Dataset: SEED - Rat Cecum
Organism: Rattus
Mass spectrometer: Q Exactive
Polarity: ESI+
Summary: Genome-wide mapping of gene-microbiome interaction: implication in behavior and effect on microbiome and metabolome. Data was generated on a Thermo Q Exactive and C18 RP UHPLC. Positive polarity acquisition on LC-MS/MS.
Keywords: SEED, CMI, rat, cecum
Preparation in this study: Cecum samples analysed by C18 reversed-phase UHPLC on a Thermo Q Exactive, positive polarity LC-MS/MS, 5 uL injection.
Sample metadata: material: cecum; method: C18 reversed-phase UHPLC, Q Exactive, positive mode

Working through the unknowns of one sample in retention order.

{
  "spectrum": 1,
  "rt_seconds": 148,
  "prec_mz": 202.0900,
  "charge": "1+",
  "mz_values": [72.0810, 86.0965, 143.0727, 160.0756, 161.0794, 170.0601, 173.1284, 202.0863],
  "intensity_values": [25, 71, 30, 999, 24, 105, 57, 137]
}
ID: Low-mass fragments fit 86.0965 C5H12N+.

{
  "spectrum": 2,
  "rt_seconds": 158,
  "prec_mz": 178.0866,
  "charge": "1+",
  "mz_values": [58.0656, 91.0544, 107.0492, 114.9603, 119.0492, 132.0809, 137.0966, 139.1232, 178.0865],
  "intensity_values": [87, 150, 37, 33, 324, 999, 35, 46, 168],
  "ion": ["C3H8N+", "C7H7+ loss of C3H5NO2", "", "", "C8H7O+ loss of C2H5NO", "C9H10N+ loss of CH2O2", "", "", "C10H12NO2+ precursor"]
}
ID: C10H12NO2+; most likely C10H11NO2 as [M+H]+. No structure assigned. Estimated probability 0.83.
Chance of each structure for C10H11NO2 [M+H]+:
1,2,3,4-Tetrahydroisoquinoline-3-carboxylic acid, O=C(O)C1Cc2ccccc2CN1 0.35
[(3S)-1,2,3,4-tetrahydroisoquinolin-3-yl] formate, O=COC1Cc2ccccc2CN1 0.03
other 0.62

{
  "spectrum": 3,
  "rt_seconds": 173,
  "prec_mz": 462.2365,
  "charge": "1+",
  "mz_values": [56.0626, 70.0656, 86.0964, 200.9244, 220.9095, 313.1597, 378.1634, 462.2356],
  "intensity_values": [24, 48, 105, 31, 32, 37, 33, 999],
  "ion": ["", "C4H8N+", "C5H12N+", "", "", "", "", "C22H37KN3O5+ precursor"]
}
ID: Best ion formula, uncertain: C22H37KN3O5+. This ion alone may not settle the call. Estimated probability 0.54.

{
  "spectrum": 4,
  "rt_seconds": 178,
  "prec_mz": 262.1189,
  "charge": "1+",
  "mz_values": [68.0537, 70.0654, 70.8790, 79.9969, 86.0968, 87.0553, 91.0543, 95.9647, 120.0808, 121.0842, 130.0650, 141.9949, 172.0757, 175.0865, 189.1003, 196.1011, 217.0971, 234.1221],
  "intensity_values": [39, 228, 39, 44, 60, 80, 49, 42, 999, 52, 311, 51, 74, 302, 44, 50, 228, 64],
  "ion": ["", "C4H8N+", "", "", "C5H12N+", "C3H7N2O+", "C7H7+", "", "C8H10N+", "", "C9H8N+", "", "C11H10NO+ loss of C2H6N2O2", "C10H11N2O+ loss of C3H5NO2", "", "", "C12H13N2O2+ loss of CH3NO", ""]
}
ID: C13H16N3O3+; most likely C13H15N3O3 as [M+H]+. No structure assigned. Likely class: Carboxylic acids and derivatives. Estimated probability 0.80.
Chance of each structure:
2-[(2S,5S)-5-benzyl-3,6-dioxopiperazin-2-yl]acetamide, NC(=O)CC1NC(=O)C(Cc2ccccc2)NC1=O as [M+H]+ (in silico) 0.15
asparaginyl-phenylalanine, NC(=O)CC(N)C(=O)NC(Cc1ccccc1)C(=O)O as [M+H-H2O]+ 0.08
other 0.77

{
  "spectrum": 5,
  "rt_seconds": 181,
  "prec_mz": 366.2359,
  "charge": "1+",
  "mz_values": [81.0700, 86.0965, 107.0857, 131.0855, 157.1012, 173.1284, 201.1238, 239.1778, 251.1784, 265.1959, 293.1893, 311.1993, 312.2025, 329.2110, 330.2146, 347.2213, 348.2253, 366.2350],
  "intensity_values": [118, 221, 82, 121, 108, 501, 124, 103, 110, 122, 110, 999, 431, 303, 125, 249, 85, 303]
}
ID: Ion formula C17H33N3NaO4+; adduct and structure open. This scan alone may not settle the call.

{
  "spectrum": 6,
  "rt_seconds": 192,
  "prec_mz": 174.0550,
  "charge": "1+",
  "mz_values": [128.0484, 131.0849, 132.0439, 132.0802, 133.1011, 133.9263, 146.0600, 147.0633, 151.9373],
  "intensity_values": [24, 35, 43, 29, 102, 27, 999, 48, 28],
  "ion": ["", "", "C8H6NO+ loss of C2H2O", "", "", "", "C9H8NO+ loss of CO", "", ""]
}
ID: Ion formula C10H8NO2+; adduct and structure open. This scan alone may not settle the call. Estimated probability 0.97.
Chance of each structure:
N-Phenylmaleimide, O=C1C=CC(=O)N1c1ccccc1 as [M+H]+ 0.08
(2-oxo-2,3-dihydro-1H-indol-3-yl)acetic acid, O=C(O)CC1C(O)=Nc2ccccc21 as [M+H-H2O]+ 0.05
other 0.87

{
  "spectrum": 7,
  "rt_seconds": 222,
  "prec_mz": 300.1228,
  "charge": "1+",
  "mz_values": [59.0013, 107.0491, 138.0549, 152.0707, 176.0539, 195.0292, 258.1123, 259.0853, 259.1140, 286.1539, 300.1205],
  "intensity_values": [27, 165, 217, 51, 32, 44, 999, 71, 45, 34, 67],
  "ion": ["", "C7H7O+", "C7H8NO2+", "C8H10NO2+", "", "", "C15H16NO3+ loss of C2H2O", "", "", "", "C17H18NO4+ precursor"]
}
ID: C17H18NO4+; most likely C17H17NO4 as [M+H]+. No structure assigned. Estimated probability 0.88.
Chance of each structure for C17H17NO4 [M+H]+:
CC(=O)N1CC(c2ccc(O)cc2)Cc2c(O)cc(O)cc21 (in silico) 0.06
CC(=O)Nc1cc2c(cc1O)OCC(c1ccc(O)cc1)C2 (in silico) 0.05
other 0.89

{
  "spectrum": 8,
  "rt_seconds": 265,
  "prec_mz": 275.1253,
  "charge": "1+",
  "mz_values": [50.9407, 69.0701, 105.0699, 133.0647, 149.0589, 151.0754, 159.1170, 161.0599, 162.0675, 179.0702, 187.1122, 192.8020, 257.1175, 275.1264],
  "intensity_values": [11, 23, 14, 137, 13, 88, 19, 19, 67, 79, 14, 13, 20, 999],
  "ion": ["", "C5H9+", "C8H9+", "C9H9O+", "C9H9O2+", "C9H11O2+", "C12H15+", "C10H9O2+", "C10H10O2+•", "C10H11O3+ loss of C4H9NaO", "C13H15O+ loss of CH5NaO3", "", "", "C14H20NaO4+ precursor"]
}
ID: Best ion formula, uncertain: C14H20NaO4+. This ion alone may not settle the call. Estimated probability 0.80.

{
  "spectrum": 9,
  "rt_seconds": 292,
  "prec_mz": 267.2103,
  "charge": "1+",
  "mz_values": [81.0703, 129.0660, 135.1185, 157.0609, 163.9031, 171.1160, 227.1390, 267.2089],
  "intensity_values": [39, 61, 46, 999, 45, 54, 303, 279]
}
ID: Best ion formula, uncertain: C20H27+. May be an in-source fragment. Some main peaks are unassigned, so the spectrum may be mixed.

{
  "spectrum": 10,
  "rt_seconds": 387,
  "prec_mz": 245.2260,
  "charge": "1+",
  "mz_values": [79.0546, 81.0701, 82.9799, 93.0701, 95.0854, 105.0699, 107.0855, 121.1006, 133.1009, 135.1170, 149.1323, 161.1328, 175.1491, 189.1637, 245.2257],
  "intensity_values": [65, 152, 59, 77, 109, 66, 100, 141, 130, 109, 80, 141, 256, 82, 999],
  "ion": ["C6H7+", "C6H9+", "", "C7H9+", "C7H11+", "C8H9+", "C8H11+", "C9H13+", "C10H13+", "C10H15+", "C11H17+ loss of C7H12", "C12H17+ loss of C6H12", "", "C14H21+ loss of C4H8", "C18H29+ precursor"]
}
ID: Ion formula C18H29+; adduct and structure open. Estimated probability 1.00.

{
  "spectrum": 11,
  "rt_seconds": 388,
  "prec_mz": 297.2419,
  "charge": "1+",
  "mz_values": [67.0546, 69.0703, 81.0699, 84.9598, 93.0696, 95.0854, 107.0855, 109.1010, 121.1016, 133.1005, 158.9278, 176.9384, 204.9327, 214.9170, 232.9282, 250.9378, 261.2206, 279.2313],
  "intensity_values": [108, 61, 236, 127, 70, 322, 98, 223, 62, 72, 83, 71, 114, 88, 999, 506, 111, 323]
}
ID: Ion formula C18H33O3+; adduct and structure open. Some main peaks are unassigned, so the spectrum may be mixed.

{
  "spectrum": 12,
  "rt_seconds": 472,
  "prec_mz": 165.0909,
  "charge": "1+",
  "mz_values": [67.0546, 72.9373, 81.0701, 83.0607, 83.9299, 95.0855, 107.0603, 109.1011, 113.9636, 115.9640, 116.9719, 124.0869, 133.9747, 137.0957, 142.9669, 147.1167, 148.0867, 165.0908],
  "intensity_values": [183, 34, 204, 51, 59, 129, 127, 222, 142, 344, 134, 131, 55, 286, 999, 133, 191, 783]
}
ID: Ion formula C10H13O2+; adduct and structure open.

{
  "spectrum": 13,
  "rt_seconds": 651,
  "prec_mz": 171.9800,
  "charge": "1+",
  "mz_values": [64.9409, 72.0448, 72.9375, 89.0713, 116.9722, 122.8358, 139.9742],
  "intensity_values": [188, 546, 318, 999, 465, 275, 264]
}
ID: Unassigned.
